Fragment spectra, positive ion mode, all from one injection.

{"title": 1, "precursor_mz": 358.2200, "charge": "1+", "data": {"60.0814": [22, "C3H10N+"], "85.0287": [88, "C4H5O2+"], "91.0544": [6, "C7H7+"], "107.0858": [4, "C8H11+"], "109.1014": [10, "C8H13+"], "119.0857": [9, "C9H11+"], "133.1014": [34, "C10H13+"], "144.1022": [6, "C7H14NO2+"], "151.1121": [30, "C10H15O+"], "161.0965": [10, "C11H13O+ loss of C7H19NO5"], "179.1070": [18, "C11H15O2+ loss of C7H17NO4"], "253.1438": [15, "C14H21O4+ loss of C4H11NO2"], "299.1490": [8, "C15H23O6+ loss of C3H9N"], "358.2233": [100, "precursor"]}}
ID: Likely the lipid CAR 11:2;O2 (C18H31NO6, [M+H]+). Estimated probability 0.79. It comes off at 2.7 min.

{"title": 2, "precursor_mz": 368.2077, "charge": "1+", "data": {"60.0814": [27, "C3H10N+"], "85.0287": [99, "C4H5O2+"], "91.0544": [8, "C7H7+"], "105.0701": [14, "C8H9+"], "107.0493": [11, "C7H7O+"], "119.0858": [35, "C9H11+"], "133.1014": [7, "C10H13+"], "143.0859": [6, "C11H11+"], "144.1022": [9, "C7H14NO2+"], "147.0807": [21, "C10H11O+"], "161.0965": [22, "C11H13O+"], "171.0808": [9, "C12H11O+ loss of C7H19NO5"], "189.0913": [24, "C12H13O2+ loss of C7H17NO4"], "368.2077": [100, "precursor"]}}
ID: A weak lead: CAR 12:4;O2, C19H29NO6, [M+H]+. Estimated probability 0.51. It comes off at 2.7 min.

{"title": 3, "precursor_mz": 541.3241, "charge": "1+", "data": {"55.0548": [6, "C4H7+"], "83.0607": [8, "C4H7N2+"], "83.0858": 3, "84.0447": [26, "C4H6NO+"], "97.1014": [15, "C7H13+"], "101.0712": [25, "C4H9N2O+"], "125.0964": [31, "C8H13O+"], "129.0661": [40, "C5H9N2O2+"], "130.0501": [100, "C5H8NO3+"], "142.1230": [13, "C8H16NO+"], "147.0767": [47, "C5H11N2O3+"], "253.1549": 4, "254.1389": [13, "C13H20NO4+"], "271.1654": [53, "C13H23N2O4+"]}}
ID: Best ion formula, uncertain: C26H45N4O8+. Likely class: Carboxylic acids and derivatives. Estimated probability 0.85. It comes off at 2.7 min.

{"title": 4, "precursor_mz": 385.1475, "charge": "1+", "data": {"81.0702": 3, "85.0287": [4, "C4H5O2+"], "95.0857": 4, "107.0857": 4, "123.1171": 3, "133.1014": [18, "C10H13+"], "137.0964": [8, "C9H13O+"], "145.1014": 4, "191.1060": [9, "C12H15O2+ loss of C4H11NaO7"], "191.1431": [11, "C13H19O+ loss of C3H7NaO8"], "209.1154": [100, "C10H18NaO3+ loss of C6H8O6"], "210.1188": 5, "217.0325": [5, "C6H10NaO7+ loss of C10H16O2"], "385.1447": [8, "precursor"]}}
ID: Ion C16H26NaO9+, likely [M+Na]+ of C16H26O9; structure open. Estimated probability 0.87. It comes off at 2.6 min.

{"title": 5, "precursor_mz": 416.2654, "charge": "1+", "data": {"60.0813": [16, "C3H10N+"], "71.0860": [28, "C5H11+"], "81.0338": [6, "C5H5O+"], "81.0702": [7, "C6H9+"], "85.0287": [42, "C4H5O2+"], "99.0807": [37, "C6H11O+"], "120.0811": [6, "C8H10N+"], "144.1022": [7, "C7H14NO2+"], "151.1121": [6, "C10H15O+"], "159.1172": [7, "C12H15+"], "177.1279": [8, "C12H17O+"], "191.1434": [6, "C13H19O+"], "321.1700": [7, "C18H25O5+ loss of C3H13NO2"], "416.2653": [100, "precursor"]}}
ID: A weak lead: CAR 14:2;O3, C21H37NO7, [M+H]+. Estimated probability 0.56. It comes off at 2.6 min.

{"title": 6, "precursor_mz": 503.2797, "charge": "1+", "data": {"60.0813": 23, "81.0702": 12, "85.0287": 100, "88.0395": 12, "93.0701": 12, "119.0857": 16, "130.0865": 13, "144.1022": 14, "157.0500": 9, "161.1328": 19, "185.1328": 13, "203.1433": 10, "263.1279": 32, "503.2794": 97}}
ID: Fragments with one fitting formula: 161.1328 C12H17+, 119.0857 C9H11+, 93.0701 C7H9+, 88.0395 C3H6NO2+, 85.0287 C4H5O2+, 81.0702 C6H9+, 60.0813 C3H10N+. It comes off at 2.5 min.

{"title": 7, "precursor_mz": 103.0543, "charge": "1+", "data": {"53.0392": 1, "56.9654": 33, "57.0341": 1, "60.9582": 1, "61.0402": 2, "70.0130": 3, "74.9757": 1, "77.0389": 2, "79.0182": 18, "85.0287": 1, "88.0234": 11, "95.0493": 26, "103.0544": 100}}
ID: Composition C8H7+; not identified further. May be an in-source fragment. It comes off at 2.6 min.

{"title": 8, "precursor_mz": 452.1900, "charge": "1+", "data": {"85.0287": [6, "C4H5O2+"], "95.0857": 3, "107.0493": [6, "C7H7O+"], "121.0650": [24, "C8H9O+"], "130.0654": [38, "C9H8N+"], "131.0495": [8, "C9H7O+"], "133.0651": [100, "C9H9O+"], "141.0185": [7, "C6H5O4+"], "147.0808": [59, "C10H11O+"], "172.0761": [14, "C11H10NO+"], "223.1699": 4, "241.1228": [29, "C16H17O2+"], "247.1082": 11, "277.1425": 5}}
ID: Best ion formula, uncertain: C20H31NNaO9+. Another ion of the same compound would help confirm this. Estimated probability 0.72. It comes off at 2.7 min.

{"title": 9, "precursor_mz": 255.1597, "charge": "1+", "data": {"69.0704": [19, "C5H9+ loss of C9H14O4"], "81.0702": [21, "C6H9+ loss of C8H14O4"], "85.0287": [38, "C4H5O2+ loss of C10H18O2"], "93.0701": [22, "C7H9+ loss of C7H14O4"], "95.0857": [19, "C7H11+ loss of C7H12O4"], "105.0337": [35, "C7H5O+ loss of C7H18O3"], "133.1014": [19, "C10H13+ loss of C4H10O4"], "135.0806": [20, "C9H11O+ loss of C5H12O3"], "159.1172": [24, "C12H15+ loss of C2H8O4"], "173.1329": [22, "C13H17+ loss of CH6O4"], "201.1277": [27, "C14H17O+ loss of 3 H2O"], "209.0966": 49, "219.1385": [43, "C14H19O2+ loss of 2 H2O"], "237.1490": [100, "C14H21O3+ loss of H2O"]}}
ID: Ion C14H23O4+, likely [M+H]+ of C14H22O4; structure open. Estimated probability 0.82. It comes off at 2.5 min.

{"title": 10, "precursor_mz": 317.1135, "charge": "1+", "data": {"84.0447": 3, "85.0287": [6, "C4H5O2+"], "93.0701": [4, "C7H9+"], "107.0857": 4, "115.0582": 4, "122.0272": 4, "125.0963": 3, "129.0659": 4, "130.0501": [14, "C5H8NO3+ loss of C11H9NO2"], "135.1170": 21, "136.1204": 4, "147.0766": [5, "C5H11N2O3+ loss of C11H6O2"], "170.0604": [100, "C11H8NO+ loss of C5H9NO4"], "171.0638": 5}}
ID: Ion C16H17N2O5+, likely [M+H]+ of C16H16N2O5; structure open. Estimated probability 0.85. It comes off at 2.7 min.
Candidates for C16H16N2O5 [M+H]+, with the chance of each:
  O=C(O)CCC(NC(=O)C=Cc1c[nH]c2ccccc12)C(=O)O (in silico) (0.12)
  O=C(O)CCC(NC(=O)C=Cc1cc2ccccc2[nH]1)C(=O)O (in silico) (0.05)
  none of these (0.83)

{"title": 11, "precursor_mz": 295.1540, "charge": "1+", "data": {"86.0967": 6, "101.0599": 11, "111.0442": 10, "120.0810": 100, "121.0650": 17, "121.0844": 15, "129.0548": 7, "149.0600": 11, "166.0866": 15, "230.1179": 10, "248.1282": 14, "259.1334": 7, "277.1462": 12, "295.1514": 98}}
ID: Fragments with one fitting formula: 120.0810 C8H10N+, 86.0967 C5H12N+. It comes off at 2.6 min.

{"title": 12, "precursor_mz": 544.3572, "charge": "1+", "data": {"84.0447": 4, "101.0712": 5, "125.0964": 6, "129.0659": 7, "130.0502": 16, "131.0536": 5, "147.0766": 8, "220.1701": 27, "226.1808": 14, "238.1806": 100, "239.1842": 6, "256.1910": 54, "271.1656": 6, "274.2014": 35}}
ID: Fragments with one fitting formula: 147.0766 C5H11N2O3+, 130.0502 C5H8NO3+, 129.0659 C5H9N2O2+. It comes off at 2.7 min.

{"title": 13, "precursor_mz": 515.2507, "charge": "1+", "data": {"55.0549": [8, "C4H7+"], "83.0607": [9, "C4H7N2+"], "84.0447": [26, "C4H6NO+"], "97.1014": [14, "C7H13+"], "101.0712": [23, "C4H9N2O+"], "125.0964": [30, "C8H13O+"], "129.0661": [38, "C5H9N2O2+"], "130.0501": [100, "C5H8NO3+"], "142.1230": [12, "C8H16NO+"], "147.0767": [44, "C5H11N2O3+"], "170.0604": [54, "C11H8NO+"], "253.1546": 4, "254.1390": [11, "C13H20NO4+"], "271.1655": [41, "C13H23N2O4+"]}}
ID: Best ion formula, uncertain: C26H35N4O7+. Likely class: Carboxylic acids and derivatives. Estimated probability 0.81. It comes off at 2.7 min.

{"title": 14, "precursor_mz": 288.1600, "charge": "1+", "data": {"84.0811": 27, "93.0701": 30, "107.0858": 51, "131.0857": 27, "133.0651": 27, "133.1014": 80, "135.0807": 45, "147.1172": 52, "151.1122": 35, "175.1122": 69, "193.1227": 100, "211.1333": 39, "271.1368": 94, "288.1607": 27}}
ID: Fragments with one fitting formula: 151.1122 C10H15O+, 147.1172 C11H15+, 133.1014 C10H13+, 131.0857 C10H11+, 107.0858 C8H11+, 93.0701 C7H9+, 84.0811 C5H10N+. It comes off at 2.7 min.

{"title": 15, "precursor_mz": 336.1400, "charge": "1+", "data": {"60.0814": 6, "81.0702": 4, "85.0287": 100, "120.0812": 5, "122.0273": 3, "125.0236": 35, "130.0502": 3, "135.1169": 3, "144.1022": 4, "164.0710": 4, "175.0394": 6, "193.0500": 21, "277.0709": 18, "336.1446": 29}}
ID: Fragments with one fitting formula: 85.0287 C4H5O2+, 60.0814 C3H10N+. It comes off at 2.6 min.

{"title": 16, "precursor_mz": 462.2354, "charge": "1+", "data": {"60.0813": [8, "C3H10N+"], "69.0340": 2, "85.0287": [100, "C4H5O2+"], "97.1014": [6, "C7H13+"], "113.0235": 2, "125.0963": 3, "141.0184": 2, "205.1227": [4, "C13H17O2+"], "227.1283": [17, "C12H19O4+"], "251.1280": [4, "C14H19O4+"], "286.2013": [64, "C15H28NO4+ loss of C6H8O6"], "287.2044": 3, "444.2233": 3, "462.2342": [28, "precursor"]}}
ID: Ion C21H36NO10+, likely [M+H]+ of C21H35NO10; structure open. Likely class: Fatty Acyls. Estimated probability 0.86. It comes off at 2.5 min.

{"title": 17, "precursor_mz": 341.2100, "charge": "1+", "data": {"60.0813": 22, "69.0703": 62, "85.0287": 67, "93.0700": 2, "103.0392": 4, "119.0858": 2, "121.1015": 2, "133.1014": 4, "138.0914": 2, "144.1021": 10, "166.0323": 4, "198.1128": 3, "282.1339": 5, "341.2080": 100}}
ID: Fragments with one fitting formula: 133.1014 C10H13+, 103.0392 C4H7O3+, 85.0287 C4H5O2+, 69.0703 C5H9+, 60.0813 C3H10N+. It comes off at 2.5 min.

{"title": 18, "precursor_mz": 309.1314, "charge": "1+", "data": {"55.0549": [5, "C4H7+"], "81.0702": [2, "C6H9+"], "83.0858": [10, "C6H11+"], "85.0287": [5, "C4H5O2+"], "88.0395": [4, "C3H6NO2+"], "95.0857": [3, "C7H11+"], "109.1014": [2, "C8H13+"], "126.0916": [30, "C7H12NO+ loss of C4H9NO7"], "130.0502": [5, "C5H8NO3+ loss of C6H13NO5"], "137.0460": 7, "166.0868": [10, "C9H12NO2+ loss of C2H9NO6"], "245.0793": 2, "291.1709": 14, "309.1308": [100, "precursor"]}}
ID: Best ion formula, uncertain: C11H21N2O8+. This spectrum alone may not be enough to confirm it. Estimated probability 0.68. It comes off at 2.6 min.
Candidates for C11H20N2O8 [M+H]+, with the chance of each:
  NC(=O)CCC(NCC(=O)C(O)C(O)C(O)CO)C(=O)O (0.30)
  none of these (0.70)

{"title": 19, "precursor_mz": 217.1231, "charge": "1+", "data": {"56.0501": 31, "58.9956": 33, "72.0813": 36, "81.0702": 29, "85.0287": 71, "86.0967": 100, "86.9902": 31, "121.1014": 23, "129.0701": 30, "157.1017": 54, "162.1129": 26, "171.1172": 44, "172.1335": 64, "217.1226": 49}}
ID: Losses from the precursor: CH2O2 to 171.1172, C2H4O2 to 157.1017. Fragments with one fitting formula: 171.1172 C13H15+, 157.1017 C12H13+, 129.0701 C10H9+, 121.1014 C9H13+, 86.0967 C5H12N+, 85.0287 C4H5O2+, 81.0702 C6H9+, 72.0813 C4H10N+, 56.0501 C3H6N+. It comes off at 2.6 min.

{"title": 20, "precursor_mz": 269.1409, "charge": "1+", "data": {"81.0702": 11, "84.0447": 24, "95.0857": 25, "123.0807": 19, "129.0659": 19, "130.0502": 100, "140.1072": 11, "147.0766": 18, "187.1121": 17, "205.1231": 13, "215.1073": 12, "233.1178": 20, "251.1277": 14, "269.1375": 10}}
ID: Fragments with one fitting formula: 95.0857 C7H11+, 84.0447 C4H6NO+, 81.0702 C6H9+. It comes off at 2.6 min.

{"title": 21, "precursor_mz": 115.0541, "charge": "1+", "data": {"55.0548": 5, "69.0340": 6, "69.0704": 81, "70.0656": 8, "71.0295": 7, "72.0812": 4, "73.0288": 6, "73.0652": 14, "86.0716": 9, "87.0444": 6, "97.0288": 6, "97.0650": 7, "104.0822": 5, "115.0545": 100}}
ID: Best ion formula, uncertain: C9H7+. May be an in-source fragment. It comes off at 2.7 min.

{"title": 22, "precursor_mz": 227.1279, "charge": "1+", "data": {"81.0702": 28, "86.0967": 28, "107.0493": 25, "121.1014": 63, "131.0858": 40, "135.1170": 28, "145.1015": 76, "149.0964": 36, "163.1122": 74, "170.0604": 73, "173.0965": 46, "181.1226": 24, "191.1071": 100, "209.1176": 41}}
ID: Losses from the precursor: H2O to 209.1176, 2 H2O to 191.1071, 3 H2O to 173.0965, CH2O2 + H2O to 163.1122. Fragments with one fitting formula: 163.1122 C11H15O+, 149.0964 C10H13O+, 135.1170 C10H15+, 121.1014 C9H13+, 86.0967 C5H12N+, 81.0702 C6H9+. It comes off at 2.7 min.

{"title": 23, "precursor_mz": 476.1770, "charge": "1+", "data": {"85.0287": 2, "163.0758": 2, "165.0550": [42, "C9H9O3+"], "179.1067": 2, "205.0864": [12, "C12H13O3+"], "223.0971": [100, "C12H15O4+"], "224.1005": 5, "265.1073": [53, "C14H17O5+"], "266.1106": 3, "283.1177": [70, "C14H19O6+ loss of C6H11NO6"], "284.1209": 4, "423.1294": [5, "C20H23O10+ loss of 2 H2O + NH3"]}}
ID: Ion C20H30NO12+, likely [M+NH4]+ of C20H26O12; structure open. A better scan would help confirm this. Estimated probability 0.90. It comes off at 2.7 min.

{"title": 24, "precursor_mz": 304.1575, "charge": "1+", "data": {"107.0493": [18, "C7H7O+ loss of C7H19NO3S"], "121.1014": [25, "C9H13+ loss of C5H13NO4S"], "131.0858": [26, "C10H11+ loss of C4H15NO4S"], "135.1170": [13, "C10H15+ loss of C4H11NO4S"], "145.1014": [53, "C11H13+ loss of C3H13NO4S"], "149.0965": [21, "C10H13O+ loss of C4H13NO3S"], "163.1121": [45, "C11H15O+ loss of C3H11NO3S"], "173.0965": [28, "C12H13O+ loss of C2H13NO3S"], "180.1022": [27, "C10H14NO2+ loss of C4H12O2S"], "191.1070": [100, "C12H15O2+ loss of C2H11NO2S"], "209.1177": [72, "C12H17O3+ loss of C2H9NOS"], "227.1283": [41, "C12H19O4+ loss of C2H7NS"], "287.1311": [46, "C14H23O4S+ loss of NH3"], "304.1577": [13, "precursor"]}}
ID: Composition C14H26NO4S+; not identified further. A better scan would help confirm this. Estimated probability 0.91. It comes off at 2.7 min.

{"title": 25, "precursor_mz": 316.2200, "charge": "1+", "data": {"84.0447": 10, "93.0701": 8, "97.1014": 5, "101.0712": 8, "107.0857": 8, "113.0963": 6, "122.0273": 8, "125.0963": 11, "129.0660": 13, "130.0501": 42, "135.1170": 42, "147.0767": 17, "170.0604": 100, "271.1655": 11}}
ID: Fragments with one fitting formula: 107.0857 C8H11+, 101.0712 C4H9N2O+, 97.1014 C7H13+, 93.0701 C7H9+, 84.0447 C4H6NO+. It comes off at 2.7 min.

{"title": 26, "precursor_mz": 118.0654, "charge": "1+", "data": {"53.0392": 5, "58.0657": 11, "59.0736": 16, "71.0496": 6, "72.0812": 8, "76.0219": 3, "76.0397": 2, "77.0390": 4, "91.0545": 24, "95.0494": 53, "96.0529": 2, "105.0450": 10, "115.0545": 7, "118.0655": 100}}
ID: Composition C8H8N+; not identified further. It comes off at 2.8 min.

{"title": 27, "precursor_mz": 233.1185, "charge": "1+", "data": {"67.0547": [14, "C5H7+ loss of C9H10O3"], "81.0702": [22, "C6H9+ loss of C8H8O3"], "97.0650": [40, "C6H9O+ loss of C8H8O2"], "105.0701": [13, "C8H9+ loss of C6H8O3"], "107.0857": [23, "C8H11+ loss of C6H6O3"], "109.1014": [64, "C8H13+ loss of C6H4O3"], "133.1014": [49, "C10H13+ loss of C4H4O3"], "137.0600": [100, "C8H9O2+ loss of C6H8O"], "151.1121": [26, "C10H15O+ loss of C4H2O2"], "177.0913": [14, "C11H13O2+ loss of C3H4O"], "189.0913": [56, "C12H13O2+ loss of C2H4O"], "191.1069": [20, "C12H15O2+ loss of C2H2O"], "215.1075": [54, "C14H15O2+ loss of H2O"], "233.1178": [53, "precursor"]}}
ID: Ion C14H17O3+, likely [M+H]+ of C14H16O3; structure open. Estimated probability 0.75. It comes off at 2.7 min.

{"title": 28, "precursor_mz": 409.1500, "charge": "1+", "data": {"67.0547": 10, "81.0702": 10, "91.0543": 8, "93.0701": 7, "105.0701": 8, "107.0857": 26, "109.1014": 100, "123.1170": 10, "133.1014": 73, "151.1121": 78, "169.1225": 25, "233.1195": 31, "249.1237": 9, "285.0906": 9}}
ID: Losses from the precursor: C6H8O6 to 233.1195. Fragments with one fitting formula: 151.1121 C10H15O+, 133.1014 C10H13+, 123.1170 C9H15+, 109.1014 C8H13+, 107.0857 C8H11+, 105.0701 C8H9+, 93.0701 C7H9+, 91.0543 C7H7+, 81.0702 C6H9+, 67.0547 C5H7+. It comes off at 2.7 min.

{"title": 29, "precursor_mz": 365.1211, "charge": "1+", "data": {"55.0548": [10, "C4H7+"], "95.0857": [9, "C7H11+"], "97.1014": [17, "C7H13+"], "107.0857": [9, "C8H11+"], "120.0116": [12, "C3H6NO2S+"], "120.9956": [13, "C3H5O3S+"], "122.0272": [30, "C3H8NO2S+"], "125.0963": [13, "C8H13O+"], "135.1170": [18, "C10H15+"], "151.9837": [26, "C3H6NO2S2+"], "153.1277": [29, "C10H17O+"], "241.0315": [35, "C6H13N2O4S2+ loss of C8H12O"], "244.1005": [100, "C11H18NO3S+ loss of C3H7NO2S"], "246.1162": [16, "C11H20NO3S+ loss of C3H5NO2S"]}}
ID: Ion C14H25N2O5S2+, likely [M+H]+ of C14H24N2O5S2; structure open. Estimated probability 0.79. It comes off at 2.6 min.

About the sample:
Organism or sample type: Homo sapiens
Acquired on: Q Exactive
Material: urine
Method: C18 positive ESI, Q Exactive
Clinical group: healthy
Extract: methanol
Dataset: Amerindians UrbanizationGradient
